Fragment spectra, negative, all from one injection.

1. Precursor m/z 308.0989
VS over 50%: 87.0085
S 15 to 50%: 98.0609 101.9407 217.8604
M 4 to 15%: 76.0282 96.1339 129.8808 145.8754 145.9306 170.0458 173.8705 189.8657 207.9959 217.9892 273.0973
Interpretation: Likely N-acetylneuraminate, CC(=O)NC1C(O)CC(O)(C(=O)O)OC1C(O)C(O)CO (C11H19NO9, [M-H]-). Likely class: Organooxygen compounds. This scan alone may not settle the call. (p = 0.75) The spectrum may be mixed. RT = 11 s CE 35.
Assigned peaks: 87.0085 = C3H3O3-; 98.0609 = C5H8NO-; 170.0458 = C7H8NO4-
Structure candidates for C11H19NO9 [M-H]-, most likely first: N-acetylneuraminate, CC(=O)NC1C(O)CC(O)(C(=O)O)OC1C(O)C(O)CO 0.75; Aceneuramic acid, CC(=O)NC(C(O)CC(=O)C(=O)O)C(O)C(O)C(O)CO 0.07; other 0.18

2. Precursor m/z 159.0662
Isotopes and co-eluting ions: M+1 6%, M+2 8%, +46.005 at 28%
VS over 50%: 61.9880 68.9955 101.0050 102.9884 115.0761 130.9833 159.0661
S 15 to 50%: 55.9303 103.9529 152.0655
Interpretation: Best ion formula, uncertain: C7H11O4-. Some main peaks are unassigned, so the spectrum may be mixed. RT = 11 s CE 35.

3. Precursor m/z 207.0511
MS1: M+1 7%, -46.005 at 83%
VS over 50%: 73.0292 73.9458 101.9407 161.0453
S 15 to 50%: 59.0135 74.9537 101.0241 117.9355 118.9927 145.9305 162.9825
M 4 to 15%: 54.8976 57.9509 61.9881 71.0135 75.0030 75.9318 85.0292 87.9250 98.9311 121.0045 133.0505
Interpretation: Ion formula C7H11O7-; adduct and structure open. Some main peaks are unassigned, so the spectrum may be mixed. RT = 11 s CE 35.

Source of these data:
Sample origin: Homo sapiens
MS platform: Thermo Fusion Tribrid Orbitrap
Clinical group: ulcerative colitis
Treatment: before FMT-AID
Material: colon biopsy
Sample: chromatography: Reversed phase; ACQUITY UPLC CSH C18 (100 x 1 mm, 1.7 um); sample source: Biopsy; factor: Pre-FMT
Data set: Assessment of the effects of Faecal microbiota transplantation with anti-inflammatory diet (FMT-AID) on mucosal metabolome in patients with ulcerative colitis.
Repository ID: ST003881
